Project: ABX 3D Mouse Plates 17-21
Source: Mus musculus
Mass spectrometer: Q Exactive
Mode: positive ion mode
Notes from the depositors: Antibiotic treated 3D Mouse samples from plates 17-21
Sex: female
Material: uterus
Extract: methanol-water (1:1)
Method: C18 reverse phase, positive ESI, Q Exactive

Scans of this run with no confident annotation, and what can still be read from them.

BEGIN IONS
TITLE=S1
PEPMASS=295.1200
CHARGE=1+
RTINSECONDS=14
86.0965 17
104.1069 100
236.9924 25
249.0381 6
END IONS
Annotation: Candidate ion formulas, none certain: C14H20N2O3P+ (57% of fragment height). Low-mass fragments fit 104.1069 C5H14NO+, 86.0965 C5H12N+.

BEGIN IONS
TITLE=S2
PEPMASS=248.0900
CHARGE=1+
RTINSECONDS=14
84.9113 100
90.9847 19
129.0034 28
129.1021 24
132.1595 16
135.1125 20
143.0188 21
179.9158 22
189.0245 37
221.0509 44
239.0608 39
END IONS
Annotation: Low-mass fragments fit 129.1021 C6H13N2O+.

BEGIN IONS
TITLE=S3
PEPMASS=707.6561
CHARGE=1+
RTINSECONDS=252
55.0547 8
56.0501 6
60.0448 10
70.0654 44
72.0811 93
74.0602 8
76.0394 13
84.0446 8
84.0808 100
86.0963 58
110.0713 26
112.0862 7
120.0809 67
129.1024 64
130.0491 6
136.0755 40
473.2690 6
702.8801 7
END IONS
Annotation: Low-mass fragments fit 136.0755 C8H10NO+, 129.1024 C6H13N2O+, 120.0809 C8H10N+, 110.0713 C5H8N3+, 86.0963 C5H12N+, 84.0808 C5H10N+, 84.0446 C4H6NO+, 76.0394 C2H6NO2+, 74.0602 C3H8NO+, 72.0811 C4H10N+, 70.0654 C4H8N+, 60.0448 C2H6NO+, 55.0547 C4H7+.

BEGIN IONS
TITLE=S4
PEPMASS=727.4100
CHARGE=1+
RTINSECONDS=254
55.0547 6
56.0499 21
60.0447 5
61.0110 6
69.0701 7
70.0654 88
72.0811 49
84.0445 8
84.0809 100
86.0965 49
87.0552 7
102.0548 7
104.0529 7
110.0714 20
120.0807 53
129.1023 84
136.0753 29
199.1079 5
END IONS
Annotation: Candidate ion formulas, none certain: C47H55N2O5+ (85% of fragment height). Low-mass fragments fit 136.0753 C8H10NO+, 129.1023 C6H13N2O+, 120.0807 C8H10N+, 110.0714 C5H8N3+, 102.0548 C4H8NO2+, 87.0552 C3H7N2O+, 86.0965 C5H12N+, 84.0809 C5H10N+, 84.0445 C4H6NO+, 72.0811 C4H10N+, 70.0654 C4H8N+, 69.0701 C5H9+, 60.0447 C2H6NO+, 56.0499 C3H6N+, 55.0547 C4H7+.

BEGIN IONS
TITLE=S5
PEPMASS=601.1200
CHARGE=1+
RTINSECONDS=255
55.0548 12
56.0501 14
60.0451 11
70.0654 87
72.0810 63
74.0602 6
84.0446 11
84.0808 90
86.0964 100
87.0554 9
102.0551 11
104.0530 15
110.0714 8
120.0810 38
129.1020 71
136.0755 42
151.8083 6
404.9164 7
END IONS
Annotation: Candidate ion formulas, none certain: C16H29N2O22+ (72% of fragment height). Low-mass fragments fit 136.0755 C8H10NO+, 129.1020 C6H13N2O+, 120.0810 C8H10N+, 110.0714 C5H8N3+, 102.0551 C4H8NO2+, 87.0554 C3H7N2O+, 86.0964 C5H12N+, 84.0808 C5H10N+, 84.0446 C4H6NO+, 74.0602 C3H8NO+, 72.0810 C4H10N+, 70.0654 C4H8N+.

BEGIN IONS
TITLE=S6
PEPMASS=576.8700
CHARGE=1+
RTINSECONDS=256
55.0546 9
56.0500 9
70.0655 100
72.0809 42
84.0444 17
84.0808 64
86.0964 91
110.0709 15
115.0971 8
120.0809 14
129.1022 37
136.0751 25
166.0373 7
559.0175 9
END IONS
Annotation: Low-mass fragments fit 129.1022 C6H13N2O+, 120.0809 C8H10N+, 110.0709 C5H8N3+, 86.0964 C5H12N+, 84.0808 C5H10N+, 84.0444 C4H6NO+, 72.0809 C4H10N+, 70.0655 C4H8N+, 55.0546 C4H7+.

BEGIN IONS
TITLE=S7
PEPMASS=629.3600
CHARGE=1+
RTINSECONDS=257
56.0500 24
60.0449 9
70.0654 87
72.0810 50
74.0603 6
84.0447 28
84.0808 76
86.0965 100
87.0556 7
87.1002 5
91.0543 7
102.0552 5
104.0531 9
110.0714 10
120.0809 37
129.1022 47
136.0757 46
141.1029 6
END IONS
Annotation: Low-mass fragments fit 136.0757 C8H10NO+, 129.1022 C6H13N2O+, 120.0809 C8H10N+, 110.0714 C5H8N3+, 91.0543 C7H7+, 87.0556 C3H7N2O+, 86.0965 C5H12N+, 84.0808 C5H10N+, 84.0447 C4H6NO+, 74.0603 C3H8NO+, 72.0810 C4H10N+, 70.0654 C4H8N+, 60.0449 C2H6NO+.

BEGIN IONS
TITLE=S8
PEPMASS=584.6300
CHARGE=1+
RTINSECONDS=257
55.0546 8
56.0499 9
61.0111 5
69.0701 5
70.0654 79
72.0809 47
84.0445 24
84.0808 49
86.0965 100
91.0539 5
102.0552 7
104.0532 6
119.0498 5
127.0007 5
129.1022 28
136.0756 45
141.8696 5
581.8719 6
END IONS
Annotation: Low-mass fragments fit 136.0756 C8H10NO+, 129.1022 C6H13N2O+, 102.0552 C4H8NO2+, 91.0539 C7H7+, 86.0965 C5H12N+, 84.0808 C5H10N+, 84.0445 C4H6NO+, 72.0809 C4H10N+, 70.0654 C4H8N+, 56.0499 C3H6N+, 55.0546 C4H7+.
